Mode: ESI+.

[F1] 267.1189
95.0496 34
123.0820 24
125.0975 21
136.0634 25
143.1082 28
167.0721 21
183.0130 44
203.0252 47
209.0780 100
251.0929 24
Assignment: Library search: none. No confident formula. Small ions: 95.0496 C6H7O+. Observed at 53 s.

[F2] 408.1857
85.0289 3
167.0701 100 C9H11O3+
168.0735 11
181.0885 3
193.0857 6 C11H13O3+
211.0963 17 C11H15O4+
212.0997 2
229.1068 9 C11H17O5+
230.1137 2
303.0905 2
Assignment: [M+NH4]+ of C17H26O10; a weak lead is COc1cc(CC(O)CO)cc(OC)c1OC1OC(CO)C(O)C(O)C1O or something close to it. Estimated probability 0.53. Observed at 53 s.
Structure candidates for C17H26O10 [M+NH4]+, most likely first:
  COc1cc(CC(O)CO)cc(OC)c1OC1OC(CO)C(O)C(O)C1O: 53%
  Todatriol glucoside, COc1cc(CC(O)COC2OC(CO)C(O)C(O)C2O)cc(O)c1OC: 10%
  COc1cc(CC(O)COC2OC(CO)C(O)C(O)C2O)cc(OC)c1O: 6%
  not listed: 31%

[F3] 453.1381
123.0441 53 C7H7O2+
139.0388 100 C7H7O3+
140.0444 8
140.0697 9
147.0458 14
163.0411 5
165.0545 26 C9H9O3+
207.0682 6
291.0858 31 C15H15O6+
292.0941 6
Assignment: [M+H]+ of C21H24O11; a weak lead is Catechin 7-O-glucopyranoside, OCC1OC(Oc2cc(O)c3c(c2)OC(c2ccc(O)c(O)c2)C(O)C3)C(O)C(O)C1O or something close to it. Estimated probability 0.50. Observed at 53 s.
Structure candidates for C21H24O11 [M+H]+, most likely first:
  Catechin 7-O-glucopyranoside, OCC1OC(Oc2cc(O)c3c(c2)OC(c2ccc(O)c(O)c2)C(O)C3)C(O)C(O)C1O: 50%
  Catechin-5-O-glucoside, OCC1OC(Oc2cc(O)cc3c2CC(O)C(c2ccc(O)c(O)c2)O3)C(O)C(O)C1O: 17%
  Catechin 4'-O-glucopyranoside, OCC1OC(Oc2ccc(C3Oc4cc(O)cc(O)c4CC3O)cc2O)C(O)C(O)C1O: 7%
  Catechin 3'-glucoside, OCC1OC(Oc2cc(C3Oc4cc(O)cc(O)c4CC3O)ccc2O)C(O)C(O)C1O: 5%
  not listed: 21%

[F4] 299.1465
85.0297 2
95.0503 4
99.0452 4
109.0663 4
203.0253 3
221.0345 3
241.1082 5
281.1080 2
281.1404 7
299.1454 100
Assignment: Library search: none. No confident formula. Observed at 54 s.

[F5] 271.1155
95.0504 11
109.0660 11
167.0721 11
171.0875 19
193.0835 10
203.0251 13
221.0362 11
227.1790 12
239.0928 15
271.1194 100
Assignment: Reads as inorganic or metal-containing ion. This scan alone may not settle the call. Estimated probability 0.66. Observed at 54 s.

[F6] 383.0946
85.0297 4
127.0401 1
140.0680 24
183.1017 4 C10H15O3+
185.0421 18 C6H10NaO5+
221.0423 11 C9H10NaO5+
222.0473 2
240.9800 2
252.0748 2
383.0941 100 precursor
Assignment: Composition C15H20NaO10+; not identified further. Estimated probability 0.99. Observed at 55 s.

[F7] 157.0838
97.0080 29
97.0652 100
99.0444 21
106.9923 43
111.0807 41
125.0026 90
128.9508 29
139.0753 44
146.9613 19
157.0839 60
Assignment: Best ion formula, uncertain: C6H14NaO3+. This spectrum alone may not be enough to confirm it. Observed at 55 s.

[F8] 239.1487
89.0602 100 C4H9O2+
95.0496 8 C6H7O+
99.0445 7 C5H7O2+
105.0340 5 C7H5O+
133.0860 44 C6H13O3+
163.0753 9
195.1226 5 C8H19O5+
223.0435 6
223.0944 8
239.1483 10 precursor
Assignment: [M+H]+ of C10H22O6; a weak lead is pentaethylene glycol, OCCOCCOCCOCCOCCO or something close to it. Estimated probability 0.58. Observed at 55 s.
Structure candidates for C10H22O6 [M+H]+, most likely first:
  pentaethylene glycol, OCCOCCOCCOCCOCCO: 43%
  not listed: 57%

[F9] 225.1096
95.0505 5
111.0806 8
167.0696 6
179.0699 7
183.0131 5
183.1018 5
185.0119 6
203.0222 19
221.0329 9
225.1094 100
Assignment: C10H18NaO4+; most likely C10H18O4 as [M+Na]+. No structure assigned. Observed at 56 s.

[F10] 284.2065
89.0602 51 C4H9O2+
133.0859 47 C6H13O3+
134.0895 4
171.0853 5
177.1118 9
206.0699 5
217.0777 8
239.1486 100 C10H23O6+
240.1520 14
245.0694 6
Assignment: C12H30NO6+; most likely C12H26O6 as [M+NH4]+. No structure assigned. This scan alone may not settle the call. Estimated probability 0.80. Observed at 58 s.
Structure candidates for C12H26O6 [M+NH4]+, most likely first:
  3,6,9,12,15-Pentaoxaheptadecan-1-ol, CCOCCOCCOCCOCCOCCO: 25%
  not listed: 75%

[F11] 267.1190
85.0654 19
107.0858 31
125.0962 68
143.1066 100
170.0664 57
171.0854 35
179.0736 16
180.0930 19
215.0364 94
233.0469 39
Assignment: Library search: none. No confident formula. Small ions: 143.1066 C8H15O2+, 107.0858 C8H11+, 85.0654 C5H9O+. Observed at 58 s.

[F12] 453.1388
123.0442 47 C7H7O2+
124.0476 4
139.0389 100 C7H7O3+
140.0422 9
147.0458 14
151.0409 4
165.0544 21 C9H9O3+
207.0646 7 C11H11O4+
291.0857 28 C15H15O6+
292.0899 7
Assignment: [M+H]+ of C21H24O11; a weak lead is Catechin 7-O-glucopyranoside, OCC1OC(Oc2cc(O)c3c(c2)OC(c2ccc(O)c(O)c2)C(O)C3)C(O)C(O)C1O or something close to it. Estimated probability 0.50. Observed at 59 s.
Structure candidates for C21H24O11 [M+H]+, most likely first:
  Catechin 7-O-glucopyranoside, OCC1OC(Oc2cc(O)c3c(c2)OC(c2ccc(O)c(O)c2)C(O)C3)C(O)C(O)C1O: 50%
  Catechin-5-O-glucoside, OCC1OC(Oc2cc(O)cc3c2CC(O)C(c2ccc(O)c(O)c2)O3)C(O)C(O)C1O: 17%
  Catechin 4'-O-glucopyranoside, OCC1OC(Oc2ccc(C3Oc4cc(O)cc(O)c4CC3O)cc2O)C(O)C(O)C1O: 7%
  Catechin 3'-glucoside, OCC1OC(Oc2cc(C3Oc4cc(O)cc(O)c4CC3O)ccc2O)C(O)C(O)C1O: 5%
  not listed: 21%

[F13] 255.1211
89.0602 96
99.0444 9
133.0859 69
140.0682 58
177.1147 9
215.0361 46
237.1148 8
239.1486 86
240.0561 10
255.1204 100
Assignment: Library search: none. No confident formula. Small ions: 133.0859 C6H13O3+, 99.0444 C5H7O2+, 89.0602 C4H9O2+. Observed at 59 s.

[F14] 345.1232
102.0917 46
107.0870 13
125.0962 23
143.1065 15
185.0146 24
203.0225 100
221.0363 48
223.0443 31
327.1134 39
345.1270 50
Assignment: Probably not a sample metabolite as such: calcium adduct ion, CaC11H28NO6Cl+. Estimated probability 0.50. Observed at 59 s.

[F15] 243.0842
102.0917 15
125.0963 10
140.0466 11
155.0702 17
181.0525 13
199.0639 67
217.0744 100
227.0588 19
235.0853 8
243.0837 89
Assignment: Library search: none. No confident formula. Observed at 61 s.

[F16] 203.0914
83.0496 27 C5H7O+
101.0600 71 C5H9O2+
111.0443 96 C6H7O2+
123.0805 8
129.0546 71 C6H9O3+
144.0807 10
146.0599 59
147.0651 23
188.0704 100
203.0912 62 precursor
Assignment: Best ion formula, uncertain: C9H15O5+. Estimated probability 0.62. Observed at 62 s.

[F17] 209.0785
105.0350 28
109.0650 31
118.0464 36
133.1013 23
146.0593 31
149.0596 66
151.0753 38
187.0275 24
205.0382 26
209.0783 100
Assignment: Best ion formula, uncertain: C9H14NaO4+. This ion alone may not settle the call. Observed at 62 s.

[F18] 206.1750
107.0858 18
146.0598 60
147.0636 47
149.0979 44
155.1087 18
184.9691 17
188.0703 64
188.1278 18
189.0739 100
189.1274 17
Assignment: Best ion formula, uncertain: C10H24NO3+. Much of the strong signal is not assigned to this ion. Observed at 64 s.

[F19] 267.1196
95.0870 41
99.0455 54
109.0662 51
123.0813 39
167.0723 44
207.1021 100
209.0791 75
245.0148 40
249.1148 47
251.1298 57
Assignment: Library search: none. No confident formula. Observed at 64 s.

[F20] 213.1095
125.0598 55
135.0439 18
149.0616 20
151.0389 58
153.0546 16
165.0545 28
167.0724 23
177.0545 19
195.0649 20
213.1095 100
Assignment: Best ion formula, uncertain: C9H18NaO4+. This spectrum alone may not be enough to confirm it. Much of the strong signal is not assigned to this ion. Observed at 65 s.

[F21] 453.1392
85.0296 5
123.0441 49 C7H7O2+
139.0388 100 C7H7O3+
140.0444 7
140.0697 6
147.0458 13
165.0545 24 C9H9O3+
207.0677 6
291.0856 33 C15H15O6+
292.0938 6
Assignment: [M+H]+ of C21H24O11; a weak lead is Catechin 7-O-glucopyranoside, OCC1OC(Oc2cc(O)c3c(c2)OC(c2ccc(O)c(O)c2)C(O)C3)C(O)C(O)C1O or something close to it. Estimated probability 0.50. Observed at 65 s.
Structure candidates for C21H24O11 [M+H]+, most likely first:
  Catechin 7-O-glucopyranoside, OCC1OC(Oc2cc(O)c3c(c2)OC(c2ccc(O)c(O)c2)C(O)C3)C(O)C(O)C1O: 50%
  Catechin-5-O-glucoside, OCC1OC(Oc2cc(O)cc3c2CC(O)C(c2ccc(O)c(O)c2)O3)C(O)C(O)C1O: 17%
  Catechin 4'-O-glucopyranoside, OCC1OC(Oc2ccc(C3Oc4cc(O)cc(O)c4CC3O)cc2O)C(O)C(O)C1O: 7%
  Catechin 3'-glucoside, OCC1OC(Oc2cc(C3Oc4cc(O)cc(O)c4CC3O)ccc2O)C(O)C(O)C1O: 5%
  not listed: 21%

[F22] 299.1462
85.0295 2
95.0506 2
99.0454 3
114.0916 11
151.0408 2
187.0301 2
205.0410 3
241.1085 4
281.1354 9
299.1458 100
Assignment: Best ion formula, uncertain: C13H24NaO6+. This scan alone may not settle the call. Observed at 65 s.

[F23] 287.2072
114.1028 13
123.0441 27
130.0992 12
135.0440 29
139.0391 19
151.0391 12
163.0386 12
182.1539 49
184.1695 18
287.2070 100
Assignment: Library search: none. No confident formula. Small ions: 114.1028 C5H12N3+. Observed at 65 s.

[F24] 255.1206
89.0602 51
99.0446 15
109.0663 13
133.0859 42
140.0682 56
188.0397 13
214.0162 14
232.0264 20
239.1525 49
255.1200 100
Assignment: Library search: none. No confident formula. Small ions: 133.0859 C6H13O3+, 99.0446 C5H7O2+, 89.0602 C4H9O2+. Observed at 66 s.

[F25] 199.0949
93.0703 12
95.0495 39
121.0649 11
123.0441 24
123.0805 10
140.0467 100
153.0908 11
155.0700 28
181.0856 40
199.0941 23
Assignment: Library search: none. No confident formula. Neutral losses: H2O to 181.0856, CH2O2 to 153.0908. Small ions: 155.0700 C8H11O3+, 123.0441 C7H7O2+, 121.0649 C8H9O+, 95.0495 C6H7O+. Observed at 66 s.

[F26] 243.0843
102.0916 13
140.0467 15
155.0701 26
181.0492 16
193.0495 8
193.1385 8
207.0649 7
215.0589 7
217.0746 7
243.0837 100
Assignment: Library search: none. No confident formula. Small ions: 155.0701 C8H11O3+. Observed at 67 s.

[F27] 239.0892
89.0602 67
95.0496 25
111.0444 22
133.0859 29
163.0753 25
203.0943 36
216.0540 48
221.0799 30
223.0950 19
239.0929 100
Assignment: Best ion formula, uncertain: C12H15O5+. Observed at 67 s.

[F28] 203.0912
83.0496 31 C5H7O+
101.0600 74 C5H9O2+
111.0443 100 C6H7O2+
112.0476 8
129.0546 72 C6H9O3+
144.0807 9
146.0599 54
147.0650 23
188.0704 85
203.0911 62 precursor
Assignment: Best ion formula, uncertain: C9H15O5+. Estimated probability 0.62. Observed at 68 s.

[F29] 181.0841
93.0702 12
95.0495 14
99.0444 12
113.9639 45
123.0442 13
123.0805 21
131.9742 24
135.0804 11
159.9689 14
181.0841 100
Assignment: Best ion formula, uncertain: C8H14NaO3+. This ion alone may not settle the call. Observed at 68 s.

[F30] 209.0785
99.0444 20 C5H7O2+
105.0338 22 C7H5O+
109.0650 25 C7H9O+
123.0804 22
133.1029 15
149.0596 45 C9H9O2+
149.0959 17
151.0755 28 C9H11O2+
151.1118 16
209.0783 100 precursor
Assignment: Best ion formula, uncertain: C9H14NaO4+. May be an in-source fragment. Estimated probability 0.77. Observed at 68 s.

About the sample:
Source given for the study: drinking fountain
MS platform: Q Exactive
Preparation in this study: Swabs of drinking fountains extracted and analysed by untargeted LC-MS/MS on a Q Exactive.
Material: drinking fountain swab
Setting: public drinking fountain
Study: Wide MS Course Human Habitat Group 5
MassIVE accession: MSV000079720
